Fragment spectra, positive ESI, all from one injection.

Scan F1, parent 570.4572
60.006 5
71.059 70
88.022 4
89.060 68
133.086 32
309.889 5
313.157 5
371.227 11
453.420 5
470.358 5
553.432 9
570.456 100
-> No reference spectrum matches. Formula: undetermined. Neutral losses: NH3 to 553.432. By mass alone: 133.086 C6H13O3+, 89.060 C4H9O2+. Retention 1508 s.

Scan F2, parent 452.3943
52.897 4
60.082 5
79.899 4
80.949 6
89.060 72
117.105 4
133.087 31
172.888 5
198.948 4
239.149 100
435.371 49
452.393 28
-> [M+NH4]+ of C24H50O6; a weak lead is CCCCCCCCCCCCCCOCCOCCOCCOCCOCCO or something close to it. Likely class: Organooxygen compounds. Retention 1510 s.
Fragment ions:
- 452.393: C24H54NO6+ precursor
- 435.371: C24H51O6+ loss of NH3
- 239.149: C10H23O6+
Chance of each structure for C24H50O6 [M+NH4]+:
- CCCCCCCCCCCCCCOCCOCCOCCOCCOCCO: 0.25
- CCCCCCCCCCCCC(C)OCCOCCOCCOCCOCCO (in silico): 0.05
- none of these: 0.70

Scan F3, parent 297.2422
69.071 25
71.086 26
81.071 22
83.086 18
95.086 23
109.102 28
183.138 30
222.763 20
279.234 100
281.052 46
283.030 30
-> Likely the lipid FA 18:2;O (C18H32O3, [M+H]+). Retention 1511 s.
Fragment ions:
- 279.234: C18H31O2+ loss of H2O
- 183.138: C11H19O2+
- 109.102: C8H13+
- 95.086: C7H11+
- 83.086: C6H11+
- 81.071: C6H9+
- 71.086: C5H11+
- 69.071: C5H9+

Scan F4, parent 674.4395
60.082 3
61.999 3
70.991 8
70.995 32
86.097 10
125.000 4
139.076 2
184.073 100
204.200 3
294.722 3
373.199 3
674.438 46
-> Best ion formula, uncertain: C35H65NO9P+. Likely class: Glycerophospholipids. Retention 1512 s.
Fragment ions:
- 674.438: C35H65NO9P+ precursor
- 86.097: C5H12N+

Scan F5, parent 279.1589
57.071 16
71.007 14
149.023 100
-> [M+H]+ of C16H22O4; a weak lead is Dibutyl phthalate, CCCCOC(=O)c1ccccc1C(=O)OCCCC or something close to it. Likely class: Benzene and substituted derivatives. Retention 1513 s.
Fragment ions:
- 149.023: C8H5O3+
- 57.071: C4H9+
Chance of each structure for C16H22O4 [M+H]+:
- Dibutyl phthalate, CCCCOC(=O)c1ccccc1C(=O)OCCCC: 0.41
- Diisobutyl phthalate, CC(C)COC(=O)c1ccccc1C(=O)OCC(C)C: 0.10
- Butyl isobutyl phthalate, CCCCOC(=O)c1ccccc1C(=O)OCC(C)C: 0.09
- Octyl hydrogen phthalate, CCCCCCCCOC(=O)c1ccccc1C(=O)O: 0.07
- none of these: 0.33

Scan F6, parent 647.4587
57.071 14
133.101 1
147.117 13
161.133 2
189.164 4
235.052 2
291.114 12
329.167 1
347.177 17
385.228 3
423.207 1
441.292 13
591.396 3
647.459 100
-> Composition C42H64O3P+; not identified further. Likely class: Benzene and substituted derivatives. Retention 1514 s.
Fragment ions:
- 647.459: C42H64O3P+ precursor
- 591.396: C38H56O3P+ loss of C4H8
- 235.052: C12H12O3P+
- 189.164: C14H21+
- 161.133: C12H17+
- 147.117: C11H15+
- 133.101: C10H13+
- 57.071: C4H9+

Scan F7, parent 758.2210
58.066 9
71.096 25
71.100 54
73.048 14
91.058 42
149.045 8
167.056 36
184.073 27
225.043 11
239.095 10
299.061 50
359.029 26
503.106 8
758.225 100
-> Reads as siloxane background ion. Retention 1521 s.

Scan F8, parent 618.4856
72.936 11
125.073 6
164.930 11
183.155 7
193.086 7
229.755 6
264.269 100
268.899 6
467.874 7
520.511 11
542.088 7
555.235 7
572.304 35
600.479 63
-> Composition C34H69NO6P+; not identified further. This scan alone may not settle the call. Retention 1522 s.

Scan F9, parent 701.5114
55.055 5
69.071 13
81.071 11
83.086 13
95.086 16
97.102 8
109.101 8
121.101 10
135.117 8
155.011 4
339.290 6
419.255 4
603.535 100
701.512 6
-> Composition C39H74O8P+; not identified further. Retention 1531 s.

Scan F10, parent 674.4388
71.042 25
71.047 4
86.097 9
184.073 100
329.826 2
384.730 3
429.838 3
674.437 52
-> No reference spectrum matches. Tentative formulas, best first: C35H65NO9P+ 0.24. By mass alone: 86.097 C5H12N+. Retention 1535 s.

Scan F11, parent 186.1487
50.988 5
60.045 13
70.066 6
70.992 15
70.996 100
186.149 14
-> C10H20NO2+; most likely C10H19NO2 as [M+H]+. No structure assigned. Some main peaks are unassigned, so the spectrum may be mixed. Retention 1539 s.

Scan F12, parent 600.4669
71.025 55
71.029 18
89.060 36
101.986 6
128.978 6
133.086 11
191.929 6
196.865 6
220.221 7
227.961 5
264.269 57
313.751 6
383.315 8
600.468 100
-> Composition C30H66NO10+; not identified further. Retention 1541 s.

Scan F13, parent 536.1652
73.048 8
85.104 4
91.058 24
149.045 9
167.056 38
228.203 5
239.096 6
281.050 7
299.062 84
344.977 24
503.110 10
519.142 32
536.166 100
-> Reads as siloxane background ion. Retention 1545 s.

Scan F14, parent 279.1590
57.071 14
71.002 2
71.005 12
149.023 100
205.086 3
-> [M+H]+ of C16H22O4; a weak lead is Dibutyl phthalate, CCCCOC(=O)c1ccccc1C(=O)OCCCC or something close to it. Likely class: Benzene and substituted derivatives. Retention 1546 s.
Fragment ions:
- 149.023: C8H5O3+
- 57.071: C4H9+
Chance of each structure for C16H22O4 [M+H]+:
- Dibutyl phthalate, CCCCOC(=O)c1ccccc1C(=O)OCCCC: 0.55
- Diisobutyl phthalate, CC(C)COC(=O)c1ccccc1C(=O)OCC(C)C: 0.11
- none of these: 0.34

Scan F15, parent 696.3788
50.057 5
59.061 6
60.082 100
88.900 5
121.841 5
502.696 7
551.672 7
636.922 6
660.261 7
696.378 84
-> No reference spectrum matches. Formula: undetermined. By mass alone: 60.082 C3H10N+, 59.061 C2H7N2+. Retention 1550 s.

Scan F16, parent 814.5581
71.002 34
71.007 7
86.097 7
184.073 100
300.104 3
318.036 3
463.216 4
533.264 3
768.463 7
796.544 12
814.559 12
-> Best ion formula, uncertain: C44H81NO10P+. Likely class: Glycerophospholipids. Retention 1557 s.
Fragment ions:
- 814.559: C44H81NO10P+ precursor
- 86.097: C5H12N+
Chance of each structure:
- p-isopgf2-pc, CCCCCCCCCCCCCCCC(=O)OCC(COP(=O)([O-])OCC[N+](C)(C)C)OC(=O)CCCC=CCC1C(O)CC(O)C1C=CC(O)CCCCC as [M+H-H2O]+: 0.20
- CCCCCCCCCCCCCCC=COCC(COP(=O)([O-])OCC[N+](C)(C)C)OC(=O)CCCC=CCC1C(O)CC(=O)C1C=CC(O)CCCCC as [M+H]+: 0.05
- CCCCCCCCCCCCCCC=COCC(COP(=O)([O-])OCC[N+](C)(C)C)OC(=O)CCCC=CCC1C(=O)CC(O)C1C=CC(O)CCCCC as [M+H]+: 0.04
- none of these: 0.71

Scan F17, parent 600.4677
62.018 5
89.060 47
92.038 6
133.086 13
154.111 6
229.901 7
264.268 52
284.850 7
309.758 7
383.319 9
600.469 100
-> Best ion formula, uncertain: C30H66NO10+. This scan alone may not settle the call. Retention 1576 s.

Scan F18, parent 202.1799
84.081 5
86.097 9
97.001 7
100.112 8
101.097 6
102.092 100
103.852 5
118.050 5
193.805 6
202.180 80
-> Composition C11H24NO2+; not identified further. Retention 1588 s.
Fragment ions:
- 202.180: C11H24NO2+ precursor
- 102.092: C5H12NO+
- 101.097: C6H13O+
- 100.112: C6H14N+
- 86.097: C5H12N+
- 84.081: C5H10N+
Chance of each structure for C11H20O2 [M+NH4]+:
- Cyclohexyl isovalerate, CC(C)CC(=O)OC1CCCCC1: 0.27
- none of these: 0.73

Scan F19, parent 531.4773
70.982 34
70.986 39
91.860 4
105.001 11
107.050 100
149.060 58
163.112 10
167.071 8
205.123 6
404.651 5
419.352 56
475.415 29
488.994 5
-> [M+H]+ of C35H62O3; probably Irganox 1076, CCCCCCCCCCCCCCCCCCOC(=O)CCc1cc(C(C)(C)C)c(O)c(C(C)(C)C)c1 or a near isomer. Likely class: Fatty Acyls. Retention 1591 s.
Fragment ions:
- 475.415: C31H55O3+ loss of C4H8
- 205.123: C13H17O2+
- 167.071: C9H11O3+
- 163.112: C11H15O+
- 149.060: C9H9O2+
- 107.050: C7H7O+
Chance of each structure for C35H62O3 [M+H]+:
- Irganox 1076, CCCCCCCCCCCCCCCCCCOC(=O)CCc1cc(C(C)(C)C)c(O)c(C(C)(C)C)c1: 0.36
- none of these: 0.64

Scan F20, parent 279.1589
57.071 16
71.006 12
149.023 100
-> C16H23O4+; most likely C16H22O4 as [M+H]+. No structure assigned. Likely class: Benzene and substituted derivatives. Retention 1603 s.
Fragment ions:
- 149.023: C8H5O3+
- 57.071: C4H9+
Chance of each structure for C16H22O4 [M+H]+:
- Dibutyl phthalate, CCCCOC(=O)c1ccccc1C(=O)OCCCC: 0.30
- Diisobutyl phthalate, CC(C)COC(=O)c1ccccc1C(=O)OCC(C)C: 0.15
- none of these: 0.55

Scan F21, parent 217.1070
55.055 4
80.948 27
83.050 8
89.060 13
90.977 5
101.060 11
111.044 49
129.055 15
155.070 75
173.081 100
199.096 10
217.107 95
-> C10H17O5+; most likely C10H16O5 as [M+H]+. No structure assigned. Retention 1609 s.
Fragment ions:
- 217.107: C10H17O5+ precursor
- 199.096: C10H15O4+ loss of H2O
- 173.081: C8H13O4+ loss of C2H4O
- 155.070: C8H11O3+ loss of C2H6O2
- 129.055: C6H9O3+ loss of C4H8O2
- 111.044: C6H7O2+
- 101.060: C5H9O2+
- 89.060: C4H9O2+
- 83.050: C5H7O+
- 55.055: C4H7+
Chance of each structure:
- Lactone G (AA-DEG), O=C1CCCCC(=O)OCCOCCO1 as [M+H]+: 0.29
- bis(2-hydroxyethyl) hexanedioate, O=C(CCCCC(=O)OCCO)OCCO as [M+H-H2O]+: 0.05
- none of these: 0.66

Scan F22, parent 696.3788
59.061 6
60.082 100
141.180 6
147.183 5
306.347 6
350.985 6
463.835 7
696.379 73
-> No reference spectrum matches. Tentative formulas, best first: C32H58NO15+ 0.36. By mass alone: 60.082 C3H10N+. Retention 1619 s.

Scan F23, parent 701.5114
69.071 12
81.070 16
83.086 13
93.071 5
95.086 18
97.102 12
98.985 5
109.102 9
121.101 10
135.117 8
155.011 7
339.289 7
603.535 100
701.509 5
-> Composition C39H74O8P+; not identified further. Retention 1623 s.

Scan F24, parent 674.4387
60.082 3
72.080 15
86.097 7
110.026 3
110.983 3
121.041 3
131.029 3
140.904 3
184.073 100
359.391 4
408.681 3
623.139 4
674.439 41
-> A weak lead: PS 29:1, C35H66NO10P, [M+H-H2O]+. Retention 1627 s.
Fragment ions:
- 674.439: C35H65NO9P+ precursor
- 86.097: C5H12N+
- 72.080: C4H10N+

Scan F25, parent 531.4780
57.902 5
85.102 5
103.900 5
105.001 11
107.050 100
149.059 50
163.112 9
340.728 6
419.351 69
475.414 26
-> Best ion formula, uncertain: C35H63O3+. This scan alone may not settle the call. Retention 1637 s.

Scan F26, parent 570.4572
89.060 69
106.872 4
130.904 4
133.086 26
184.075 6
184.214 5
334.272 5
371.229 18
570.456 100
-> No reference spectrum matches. Formula: undetermined. By mass alone: 133.086 C6H13O3+, 89.060 C4H9O2+. Retention 1643 s.

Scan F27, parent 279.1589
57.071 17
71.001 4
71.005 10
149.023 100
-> [M+H]+ of C16H22O4; a weak lead is Dibutyl phthalate, CCCCOC(=O)c1ccccc1C(=O)OCCCC or something close to it. Likely class: Benzene and substituted derivatives. Retention 1649 s.
Fragment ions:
- 149.023: C8H5O3+
- 57.071: C4H9+
Chance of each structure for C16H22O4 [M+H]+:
- Dibutyl phthalate, CCCCOC(=O)c1ccccc1C(=O)OCCCC: 0.55
- Diisobutyl phthalate, CC(C)COC(=O)c1ccccc1C(=O)OCC(C)C: 0.11
- none of these: 0.34

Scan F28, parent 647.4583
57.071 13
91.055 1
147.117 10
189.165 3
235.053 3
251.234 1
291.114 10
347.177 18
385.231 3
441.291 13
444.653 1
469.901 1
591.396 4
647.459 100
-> [M+H]+ of C42H63O3P; a weak lead is Irgafos 168, CC(C)(C)c1ccc(OP(Oc2ccc(C(C)(C)C)cc2C(C)(C)C)Oc2ccc(C(C)(C)C)cc2C(C)(C)C)c(C(C)(C)C)c1 or something close to it. Likely class: Benzene and substituted derivatives. Retention 1651 s.
Fragment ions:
- 647.459: C42H64O3P+ precursor
- 347.177: C20H28O3P+
- 235.053: C12H12O3P+
- 189.165: C14H21+
- 147.117: C11H15+
- 91.055: C7H7+
- 57.071: C4H9+
Chance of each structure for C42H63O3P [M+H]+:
- Irgafos 168, CC(C)(C)c1ccc(OP(Oc2ccc(C(C)(C)C)cc2C(C)(C)C)Oc2ccc(C(C)(C)C)cc2C(C)(C)C)c(C(C)(C)C)c1: 0.30
- tris(3,5-ditert-butylphenyl) phosphite, CC(C)(C)c1cc(OP(Oc2cc(C(C)(C)C)cc(C(C)(C)C)c2)Oc2cc(C(C)(C)C)cc(C(C)(C)C)c2)cc(C(C)(C)C)c1: 0.04
- none of these: 0.66

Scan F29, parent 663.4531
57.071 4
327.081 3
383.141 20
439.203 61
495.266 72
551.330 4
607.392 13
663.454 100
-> Composition C42H64O4P+; not identified further. Retention 1651 s.

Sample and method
Acquired on: Q Exactive
Material: lipid standard mix
Run type: standard
Method: reverse phase LC, Q Exactive, positive mode
Dataset: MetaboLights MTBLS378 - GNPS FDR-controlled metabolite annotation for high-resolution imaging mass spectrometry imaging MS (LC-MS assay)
